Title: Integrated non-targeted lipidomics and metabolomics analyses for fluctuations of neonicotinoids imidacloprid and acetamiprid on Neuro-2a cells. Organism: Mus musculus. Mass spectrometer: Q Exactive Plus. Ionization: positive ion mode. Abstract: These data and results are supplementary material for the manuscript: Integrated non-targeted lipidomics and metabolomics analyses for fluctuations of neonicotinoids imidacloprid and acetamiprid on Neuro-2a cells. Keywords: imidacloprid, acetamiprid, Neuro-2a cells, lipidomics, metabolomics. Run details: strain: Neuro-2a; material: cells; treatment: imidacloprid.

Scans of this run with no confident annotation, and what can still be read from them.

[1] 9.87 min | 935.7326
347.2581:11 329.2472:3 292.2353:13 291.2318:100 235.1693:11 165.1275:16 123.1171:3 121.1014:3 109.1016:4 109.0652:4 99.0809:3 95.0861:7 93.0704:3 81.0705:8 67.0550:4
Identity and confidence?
Small ions: 95.0861 C7H11+, 81.0705 C6H9+.

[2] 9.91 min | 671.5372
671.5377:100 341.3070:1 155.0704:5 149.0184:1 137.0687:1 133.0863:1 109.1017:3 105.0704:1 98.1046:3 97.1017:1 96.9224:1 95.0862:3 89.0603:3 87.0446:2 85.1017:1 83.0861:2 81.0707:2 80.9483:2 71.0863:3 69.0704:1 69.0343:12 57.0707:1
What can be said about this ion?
Tentative formulas, best first: C46H71O3+ (score 0.10, explains 82%). Small ions: 133.0863 C6H13O3+, 109.1017 C8H13+, 105.0704 C8H9+, 97.1017 C7H13+, 95.0862 C7H11+, 89.0603 C4H9O2+, 87.0446 C4H7O2+, 85.1017 C6H13+, 83.0861 C6H11+, 81.0707 C6H9+, 71.0863 C5H11+, 69.0704 C5H9+, 69.0343 C4H5O+, 57.0707 C4H9+. Often a marker: 89.0603 (polyethylene glycol unit); isomers are possible.

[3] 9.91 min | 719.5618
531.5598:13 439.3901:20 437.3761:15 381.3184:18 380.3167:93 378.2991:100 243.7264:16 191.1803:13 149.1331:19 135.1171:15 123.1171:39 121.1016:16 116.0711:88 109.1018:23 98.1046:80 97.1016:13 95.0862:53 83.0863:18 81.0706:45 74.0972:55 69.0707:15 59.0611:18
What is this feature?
Small ions: 149.1331 C11H17+, 135.1171 C10H15+, 121.1016 C9H13+, 116.0711 C5H10NO2+, 109.1018 C8H13+, 97.1016 C7H13+, 95.0862 C7H11+, 83.0863 C6H11+, 81.0706 C6H9+, 74.0972 C4H12N+, 69.0707 C5H9+, 59.0611 C2H7N2+.

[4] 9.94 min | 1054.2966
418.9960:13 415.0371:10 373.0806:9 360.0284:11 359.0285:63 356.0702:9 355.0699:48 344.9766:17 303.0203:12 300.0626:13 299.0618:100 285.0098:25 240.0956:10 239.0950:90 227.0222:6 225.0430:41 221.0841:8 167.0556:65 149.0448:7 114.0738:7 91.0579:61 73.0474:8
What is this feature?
Reads as siloxane background ion.

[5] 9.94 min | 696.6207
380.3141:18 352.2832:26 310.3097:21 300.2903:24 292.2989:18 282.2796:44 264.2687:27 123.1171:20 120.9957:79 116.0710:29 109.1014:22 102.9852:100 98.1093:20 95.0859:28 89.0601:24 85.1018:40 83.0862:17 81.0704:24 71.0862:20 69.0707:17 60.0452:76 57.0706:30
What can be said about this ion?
Small ions: 116.0710 C5H10NO2+, 109.1014 C8H13+, 95.0859 C7H11+, 89.0601 C4H9O2+, 85.1018 C6H13+, 83.0862 C6H11+, 81.0704 C6H9+, 71.0862 C5H11+, 69.0707 C5H9+, 60.0452 C2H6NO+, 57.0706 C4H9+. Often a marker: 89.0601 (polyethylene glycol unit); isomers are possible.

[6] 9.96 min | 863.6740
863.6733:100[C53H92NaO7+ precursor] 468.3005:3 467.2983:14[C24H44NaO7+] 197.0813:2[C10H13O4+] 149.0182:2 135.1169:1[C10H15+] 123.1172:2 121.1016:1[C9H13+] 109.1013:2[C8H13+] 105.0703:3[C8H9+] 98.1081:2 97.1016:2[C7H13+] 96.0767:2 95.9652:5 95.9583:2 95.0860:4[C7H11+] 89.0602:1 85.1019:1[C6H13+] 83.0863:2[C6H11+] 81.0706:3[C6H9+] 80.9485:1 69.0707:1[C5H9+]
Annotation?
Ion formula probably C53H92NaO7+. This ion alone may not settle the call.

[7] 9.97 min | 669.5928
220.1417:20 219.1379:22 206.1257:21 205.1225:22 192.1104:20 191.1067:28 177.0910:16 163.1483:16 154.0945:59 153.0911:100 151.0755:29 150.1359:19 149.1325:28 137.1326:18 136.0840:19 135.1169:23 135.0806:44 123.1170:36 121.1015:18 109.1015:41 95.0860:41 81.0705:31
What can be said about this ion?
Small ions: 163.1483 C12H19+, 149.1325 C11H17+, 137.1326 C10H17+, 135.1169 C10H15+, 121.1015 C9H13+, 109.1015 C8H13+, 95.0860 C7H11+, 81.0705 C6H9+.

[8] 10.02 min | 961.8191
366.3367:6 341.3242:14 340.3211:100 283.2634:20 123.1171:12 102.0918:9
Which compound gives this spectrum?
Small ions: 102.0918 C5H12NO+.

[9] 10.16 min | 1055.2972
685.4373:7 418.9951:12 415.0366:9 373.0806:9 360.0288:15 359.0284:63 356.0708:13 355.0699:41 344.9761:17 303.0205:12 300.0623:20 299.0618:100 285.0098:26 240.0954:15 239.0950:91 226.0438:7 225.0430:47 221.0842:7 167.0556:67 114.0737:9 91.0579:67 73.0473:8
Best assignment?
Reads as siloxane background ion.

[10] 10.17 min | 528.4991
368.3521:100[C23H46NO2+] 311.2939:47 283.2626:31 202.1078:73 149.0186:75 147.0656:58[C6H11O4+] 133.0862:43 129.0550:53[C6H9O3+] 123.1171:77 107.9671:29 105.0705:45[C8H9+] 102.0918:31 101.0604:39[C5H9O2+] 96.9223:35 95.0861:34[C7H11+] 90.9775:50 89.0602:60 85.1019:65[C6H13+] 81.0706:37[C6H9+] 80.9485:85 71.0864:86[C5H11+] 57.0708:76[C4H9+]
What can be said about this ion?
Ion formula probably C32H66NO4+. This ion alone may not settle the call.

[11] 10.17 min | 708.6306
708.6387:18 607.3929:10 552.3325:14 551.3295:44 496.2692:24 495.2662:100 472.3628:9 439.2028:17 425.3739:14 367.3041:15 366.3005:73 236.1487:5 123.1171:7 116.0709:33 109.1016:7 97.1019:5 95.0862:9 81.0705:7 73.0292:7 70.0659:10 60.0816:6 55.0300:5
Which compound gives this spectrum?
Small ions: 116.0709 C5H10NO2+, 109.1016 C8H13+, 97.1019 C7H13+, 95.0862 C7H11+, 81.0705 C6H9+, 73.0292 C3H5O2+, 70.0659 C4H8N+, 60.0816 C3H10N+.

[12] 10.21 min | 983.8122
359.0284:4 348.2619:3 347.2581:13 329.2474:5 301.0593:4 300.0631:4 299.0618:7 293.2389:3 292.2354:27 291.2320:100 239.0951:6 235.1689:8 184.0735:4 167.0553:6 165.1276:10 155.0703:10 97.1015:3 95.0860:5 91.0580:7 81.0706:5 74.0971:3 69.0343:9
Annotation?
Small ions: 95.0860 C7H11+, 69.0343 C4H5O+.

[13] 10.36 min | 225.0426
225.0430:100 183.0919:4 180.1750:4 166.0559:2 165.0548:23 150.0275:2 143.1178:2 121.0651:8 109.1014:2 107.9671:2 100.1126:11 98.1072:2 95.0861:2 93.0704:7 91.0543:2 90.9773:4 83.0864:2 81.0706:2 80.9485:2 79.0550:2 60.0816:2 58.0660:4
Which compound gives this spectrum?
Small ions: 121.0651 C8H9O+, 93.0704 C7H9+, 91.0543 C7H7+, 83.0864 C6H11+, 81.0706 C6H9+, 79.0550 C6H7+.

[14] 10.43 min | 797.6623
797.6633:100[C49H90NaO6+ precursor] 543.4387:49[C33H60NaO4+] 521.4561:59 135.1168:47[C10H15+] 123.1171:47 121.1015:86[C9H13+] 111.1173:26[C8H15+] 111.0808:41[C7H11O+] 109.1015:62[C8H13+] 104.1073:25 102.0918:65 97.1017:52[C7H13+] 95.0860:83[C7H11+] 85.1019:32[C6H13+] 83.0861:43[C6H11+] 81.0705:65[C6H9+] 71.0863:42[C5H11+] 69.0707:32[C5H9+] 69.0342:37[C4H5O+] 67.0550:25[C5H7+] 60.0452:40 57.0707:28[C4H9+]
Which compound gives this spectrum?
Ion C49H90NaO6+, likely [M+Na]+ of C49H90O6; structure open.

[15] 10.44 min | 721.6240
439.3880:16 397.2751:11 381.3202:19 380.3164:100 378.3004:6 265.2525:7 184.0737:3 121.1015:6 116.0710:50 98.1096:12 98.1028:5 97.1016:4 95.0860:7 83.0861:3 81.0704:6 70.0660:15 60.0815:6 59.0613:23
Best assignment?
Tentative formulas, best first: C47H81N2O3+ (score 0.17, explains 82%). Small ions: 121.1015 C9H13+, 116.0710 C5H10NO2+, 95.0860 C7H11+, 81.0704 C6H9+, 70.0660 C4H8N+, 60.0815 C3H10N+, 59.0613 C2H7N2+. Often a marker: 70.0660 (proline immonium); isomers are possible.

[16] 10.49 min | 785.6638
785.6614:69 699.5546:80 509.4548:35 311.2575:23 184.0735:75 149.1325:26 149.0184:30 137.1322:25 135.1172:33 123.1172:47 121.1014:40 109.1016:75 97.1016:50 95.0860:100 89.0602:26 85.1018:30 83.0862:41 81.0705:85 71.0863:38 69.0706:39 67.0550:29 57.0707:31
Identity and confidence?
Small ions: 149.1325 C11H17+, 135.1172 C10H15+, 121.1014 C9H13+, 109.1016 C8H13+, 97.1016 C7H13+, 95.0860 C7H11+, 89.0602 C4H9O2+, 85.1018 C6H13+, 83.0862 C6H11+, 81.0705 C6H9+, 71.0863 C5H11+, 69.0706 C5H9+, 67.0550 C5H7+, 57.0707 C4H9+. Often a marker: 89.0602 (polyethylene glycol unit); isomers are possible.

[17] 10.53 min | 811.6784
811.6786:65[C50H92NaO6+ precursor] 557.4539:32[C34H62NaO4+] 535.4729:34 368.3521:86 340.3215:100 311.2947:26[C20H39O2+] 283.2636:28[C18H35O2+] 155.0704:64[C8H11O3+] 137.1325:22[C10H17+] 135.1169:27[C10H15+] 123.1170:34 121.1014:53[C9H13+] 109.1016:57[C8H13+] 102.0918:22 97.1017:38[C7H13+] 95.0861:76[C7H11+] 85.1018:23[C6H13+] 83.0861:37[C6H11+] 81.0706:51[C6H9+] 71.0863:27[C5H11+] 69.0706:23[C5H9+] 69.0343:79[C4H5O+]
Best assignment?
Ion formula C50H92NaO6+; adduct and structure open. This ion alone may not settle the call.

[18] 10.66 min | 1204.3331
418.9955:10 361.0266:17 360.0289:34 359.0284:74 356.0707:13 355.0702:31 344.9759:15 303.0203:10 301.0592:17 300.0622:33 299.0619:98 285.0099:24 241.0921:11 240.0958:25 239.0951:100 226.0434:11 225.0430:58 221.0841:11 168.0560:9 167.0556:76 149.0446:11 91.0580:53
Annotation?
Reads as siloxane background ion.

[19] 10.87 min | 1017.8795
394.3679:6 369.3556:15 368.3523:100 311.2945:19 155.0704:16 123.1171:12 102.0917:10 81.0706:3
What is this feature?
Small ions: 102.0917 C5H12NO+.

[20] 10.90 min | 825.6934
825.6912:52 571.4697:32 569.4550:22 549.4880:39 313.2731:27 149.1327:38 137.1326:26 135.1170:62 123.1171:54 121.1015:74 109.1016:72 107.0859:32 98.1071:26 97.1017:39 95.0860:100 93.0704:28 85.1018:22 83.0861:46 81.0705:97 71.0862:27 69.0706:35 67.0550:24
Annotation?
Small ions: 149.1327 C11H17+, 137.1326 C10H17+, 135.1170 C10H15+, 121.1015 C9H13+, 109.1016 C8H13+, 107.0859 C8H11+, 97.1017 C7H13+, 95.0860 C7H11+, 93.0704 C7H9+, 85.1018 C6H13+, 83.0861 C6H11+, 81.0705 C6H9+, 71.0862 C5H11+, 69.0706 C5H9+, 67.0550 C5H7+.

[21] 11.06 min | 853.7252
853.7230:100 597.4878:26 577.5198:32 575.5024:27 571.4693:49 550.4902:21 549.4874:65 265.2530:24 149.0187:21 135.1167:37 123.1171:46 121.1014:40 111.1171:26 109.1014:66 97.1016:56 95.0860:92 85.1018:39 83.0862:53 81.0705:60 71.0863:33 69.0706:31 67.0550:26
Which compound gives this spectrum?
Small ions: 135.1167 C10H15+, 121.1014 C9H13+, 111.1171 C8H15+, 109.1014 C8H13+, 97.1016 C7H13+, 95.0860 C7H11+, 85.1018 C6H13+, 83.0862 C6H11+, 81.0705 C6H9+, 71.0863 C5H11+, 69.0706 C5H9+, 67.0550 C5H7+.

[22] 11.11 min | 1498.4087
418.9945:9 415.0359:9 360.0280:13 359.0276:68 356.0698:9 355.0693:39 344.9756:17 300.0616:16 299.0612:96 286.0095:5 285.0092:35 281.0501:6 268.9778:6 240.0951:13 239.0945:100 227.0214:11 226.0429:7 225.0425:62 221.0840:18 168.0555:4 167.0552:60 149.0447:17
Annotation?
Reads as siloxane background ion.
